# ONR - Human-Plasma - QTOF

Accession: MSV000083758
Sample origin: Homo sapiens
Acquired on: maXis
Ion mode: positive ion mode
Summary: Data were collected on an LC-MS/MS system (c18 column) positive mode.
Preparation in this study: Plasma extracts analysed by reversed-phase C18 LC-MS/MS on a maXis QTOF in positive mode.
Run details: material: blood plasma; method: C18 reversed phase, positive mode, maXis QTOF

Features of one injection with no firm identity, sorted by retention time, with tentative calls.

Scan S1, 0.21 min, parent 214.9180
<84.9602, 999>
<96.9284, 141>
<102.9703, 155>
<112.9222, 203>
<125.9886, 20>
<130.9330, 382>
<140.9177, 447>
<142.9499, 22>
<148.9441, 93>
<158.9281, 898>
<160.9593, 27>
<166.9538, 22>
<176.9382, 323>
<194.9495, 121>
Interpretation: Likely inorganic or metal-containing ion.

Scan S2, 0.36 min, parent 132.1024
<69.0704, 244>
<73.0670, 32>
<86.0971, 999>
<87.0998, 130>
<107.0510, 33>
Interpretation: Likely Isoleucine, CCC(C)C(N)C(=O)O or a close isomer (C6H13NO2, [M+H]+). Likely class: Carboxylic acids and derivatives.
Peak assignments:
  m/z 86.0971 C5H12N+ (CH2O2 lost)
  m/z 69.0704 C5H9+ (CH5NO2 lost)
Possible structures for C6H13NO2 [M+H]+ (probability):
  Isoleucine, CCC(C)C(N)C(=O)O: 83%
  something else: 17%

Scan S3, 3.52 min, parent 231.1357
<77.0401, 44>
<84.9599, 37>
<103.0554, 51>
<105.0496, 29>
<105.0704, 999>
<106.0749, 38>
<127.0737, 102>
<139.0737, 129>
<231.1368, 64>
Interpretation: Tentatively 2-N-[(2-methylphenyl)methyl]-1,3,5-triazine-2,4,6-triamine, Cc1ccccc1CNc1nc(N)nc(N)n1 (C11H14N6, [M+H]+).
Possible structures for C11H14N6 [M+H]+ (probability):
  2-N-[(2-methylphenyl)methyl]-1,3,5-triazine-2,4,6-triamine, Cc1ccccc1CNc1nc(N)nc(N)n1: 50%
  2-N-[(4-methylphenyl)methyl]-1,3,5-triazine-2,4,6-triamine, Cc1ccc(CNc2nc(N)nc(N)n2)cc1: 4%
  something else: 46%

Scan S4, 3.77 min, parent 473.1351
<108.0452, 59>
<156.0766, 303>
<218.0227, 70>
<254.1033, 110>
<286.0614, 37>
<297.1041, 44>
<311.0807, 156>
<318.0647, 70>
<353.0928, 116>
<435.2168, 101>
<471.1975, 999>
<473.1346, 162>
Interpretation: C18H25N4O9S+; most likely C18H24N4O9S as [M+H]+. No structure assigned.

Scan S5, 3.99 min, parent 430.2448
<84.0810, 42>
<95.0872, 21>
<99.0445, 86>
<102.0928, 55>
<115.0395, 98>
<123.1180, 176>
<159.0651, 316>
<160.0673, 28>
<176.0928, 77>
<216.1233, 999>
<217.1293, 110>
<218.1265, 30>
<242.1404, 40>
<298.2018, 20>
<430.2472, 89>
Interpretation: [M+H]+ of C21H35NO8, probably COC(=O)CCC(=O)OCCN1C(C)(C)CC(OC(=O)CCC(=O)OC)CC1(C)C.
Peak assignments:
  m/z 430.2472 C21H36NO8+ precursor
  m/z 242.1404 C12H20NO4+
  m/z 216.1233 C10H18NO4+
  m/z 176.0928 C7H14NO4+
  m/z 159.0651 C7H11O4+
  m/z 123.1180 C9H15+
  m/z 115.0395 C5H7O3+
  m/z 99.0445 C5H7O2+
  m/z 84.0810 C5H10N+ tetrahydropyridinium (piperidine type)
Possible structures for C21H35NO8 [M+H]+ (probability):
  COC(=O)CCC(=O)OCCN1C(C)(C)CC(OC(=O)CCC(=O)OC)CC1(C)C: 78%
  something else: 22%

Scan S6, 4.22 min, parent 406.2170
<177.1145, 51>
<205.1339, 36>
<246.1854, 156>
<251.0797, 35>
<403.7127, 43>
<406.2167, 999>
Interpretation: Tentative formulas, best first: C21H32N3O3S+ 0.23. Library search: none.

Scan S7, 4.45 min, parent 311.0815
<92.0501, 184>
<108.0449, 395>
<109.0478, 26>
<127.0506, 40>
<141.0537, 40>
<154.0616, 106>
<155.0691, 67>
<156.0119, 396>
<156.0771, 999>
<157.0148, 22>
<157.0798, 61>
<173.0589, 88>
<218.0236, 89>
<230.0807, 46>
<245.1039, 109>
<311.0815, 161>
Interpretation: [M+H]+ of C12H14N4O4S, probably Sulfadimethoxine, COc1cc(NS(=O)(=O)c2ccc(N)cc2)nc(OC)n1. Likely class: Benzene and substituted derivatives.
Peak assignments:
  m/z 311.0815 C12H15N4O4S+ precursor
  m/z 245.1039 C12H13N4O2+ (H2O2S lost)
  m/z 218.0236 C6H8N3O4S+ (C6H7N lost)
  m/z 156.0771 C6H10N3O2+
  m/z 156.0119 C6H6NO2S+
  m/z 154.0616 C6H8N3O2+
  m/z 108.0449 C6H6NO+
  m/z 92.0501 C6H6N+
Possible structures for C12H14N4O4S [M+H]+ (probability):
  Sulfadimethoxine, COc1cc(NS(=O)(=O)c2ccc(N)cc2)nc(OC)n1: 79%
  sulphamoprine, COc1cc(OC)nc(NS(=O)(=O)c2ccc(N)cc2)n1: 9%
  Sulfadoxine, COc1ncnc(NS(=O)(=O)c2ccc(N)cc2)c1OC: 5%
  something else: 7%

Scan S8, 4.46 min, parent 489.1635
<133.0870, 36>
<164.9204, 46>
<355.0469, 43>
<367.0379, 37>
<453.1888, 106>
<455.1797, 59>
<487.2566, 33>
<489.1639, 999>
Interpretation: Best ion formula, uncertain: C24H31ClNaO7+. This scan alone may not settle the call.

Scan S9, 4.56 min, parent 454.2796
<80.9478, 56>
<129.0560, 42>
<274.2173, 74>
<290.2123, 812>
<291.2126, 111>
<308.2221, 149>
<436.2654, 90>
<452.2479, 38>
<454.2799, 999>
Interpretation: C24H40NO7+; most likely C24H39NO7 as [M+H]+. No structure assigned.
Peak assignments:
  m/z 454.2799 C24H40NO7+ precursor
  m/z 308.2221 C18H30NO3+
  m/z 291.2126 C22H27+
  m/z 290.2123 C18H28NO2+
  m/z 274.2173 C18H28NO+

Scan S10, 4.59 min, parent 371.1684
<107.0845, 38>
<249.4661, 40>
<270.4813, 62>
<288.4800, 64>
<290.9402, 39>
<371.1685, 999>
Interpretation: Best ion formula, uncertain: C16H28NaO8+. This ion alone may not settle the call.

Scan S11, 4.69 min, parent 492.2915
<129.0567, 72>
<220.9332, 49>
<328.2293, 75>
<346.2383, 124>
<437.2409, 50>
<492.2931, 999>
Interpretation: Best ion formula, uncertain: C25H43NNaO7+. This scan alone may not settle the call.

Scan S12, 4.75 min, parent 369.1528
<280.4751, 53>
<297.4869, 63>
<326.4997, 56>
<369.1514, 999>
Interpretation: The ion is C16H26NaO8+. This ion alone may not settle the call.

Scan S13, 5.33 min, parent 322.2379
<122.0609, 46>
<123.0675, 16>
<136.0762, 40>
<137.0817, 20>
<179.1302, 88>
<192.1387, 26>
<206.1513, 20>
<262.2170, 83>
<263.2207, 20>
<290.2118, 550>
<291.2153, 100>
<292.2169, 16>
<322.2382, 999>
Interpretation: [M+H]+ of C19H31NO3; a weak lead is methyl 12-(5-hydroxy-6-methyl-2-pyridinyl)dodecanoate, COC(=O)CCCCCCCCCCCc1ccc(O)c(C)n1 or something close to it.
Peak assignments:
  m/z 322.2382 C19H32NO3+ precursor
  m/z 290.2118 C18H28NO2+ (CH4O lost)
  m/z 262.2170 C17H28NO+ (C2H4O2 lost)
  m/z 192.1387 C12H18NO+
  m/z 179.1302 C11H17NO+•
  m/z 136.0762 C8H10NO+
  m/z 122.0609 C7H8NO+
Possible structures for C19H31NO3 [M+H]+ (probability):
  methyl 12-(5-hydroxy-6-methyl-2-pyridinyl)dodecanoate, COC(=O)CCCCCCCCCCCc1ccc(O)c(C)n1: 27%
  something else: 73%

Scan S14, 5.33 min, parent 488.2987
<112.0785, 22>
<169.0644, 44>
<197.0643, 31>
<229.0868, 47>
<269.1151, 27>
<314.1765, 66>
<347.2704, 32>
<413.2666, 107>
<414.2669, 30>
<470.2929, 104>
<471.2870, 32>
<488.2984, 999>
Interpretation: [M+Na]+ of C26H43NO6; a weak lead is glycocholic acid, CC(CCC(=O)NCC(=O)O)C1CCC2C3C(O)CC4CC(O)CCC4(C)C3CC(O)C12C or something close to it. Likely class: Steroids and steroid derivatives.
Peak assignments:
  m/z 488.2984 C26H43NNaO6+ precursor
  m/z 414.2669 C25H36NO4+ (CH7NaO2 lost)
  m/z 413.2666 C24H38NaO4+ (C2H5NO2 lost)
  m/z 269.1151 C15H18NaO3+
  m/z 229.0868 C14H13O3+
  m/z 169.0644 C12H9O+
Possible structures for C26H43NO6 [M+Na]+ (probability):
  CC(CCC(=O)NCC(=O)O)C1CCC2C3CC(O)C4CC(O)CCC4(C)C3CC(O)C12C: 9%
  glycocholic acid, CC(CCC(=O)NCC(=O)O)C1CCC2C3C(O)CC4CC(O)CCC4(C)C3CC(O)C12C: 5%
  something else: 86%

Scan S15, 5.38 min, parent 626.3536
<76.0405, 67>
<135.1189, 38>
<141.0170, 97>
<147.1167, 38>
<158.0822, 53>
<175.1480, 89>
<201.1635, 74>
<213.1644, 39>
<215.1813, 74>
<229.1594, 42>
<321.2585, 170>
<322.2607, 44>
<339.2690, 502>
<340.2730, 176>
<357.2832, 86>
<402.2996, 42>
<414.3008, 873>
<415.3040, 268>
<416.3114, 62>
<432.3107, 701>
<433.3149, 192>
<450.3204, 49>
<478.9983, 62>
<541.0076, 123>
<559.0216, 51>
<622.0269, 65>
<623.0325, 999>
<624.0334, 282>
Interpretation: C32H52NO11+; most likely C32H51NO11 as [M+H]+. No structure assigned.
Peak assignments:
  m/z 432.3107 C26H42NO4+
  m/z 414.3008 C26H40NO3+
  m/z 339.2690 C24H35O+
  m/z 321.2585 C24H33+
  m/z 229.1594 C16H21O+
  m/z 201.1635 C15H21+
  m/z 175.1480 C13H19+
  m/z 158.0822 C7H12NO3+
  m/z 76.0405 C2H6NO2+
Possible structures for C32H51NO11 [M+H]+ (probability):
  Glycochenodeoxycholic acid 3-glucuronide, CC(CCC(=O)NCC(=O)O)C1CCC2C3C(O)CC4CC(OC5OC(C(=O)O)C(O)C(O)C5O)CCC4(C)C3CCC12C: 23%
  CC(CCC(=O)NCC(=O)O)C1CCC2C3CCC4CC(OC5OC(C(=O)O)C(O)C(O)C5O)CCC4(C)C3CC(O)C12C (in silico): 8%
  something else: 69%
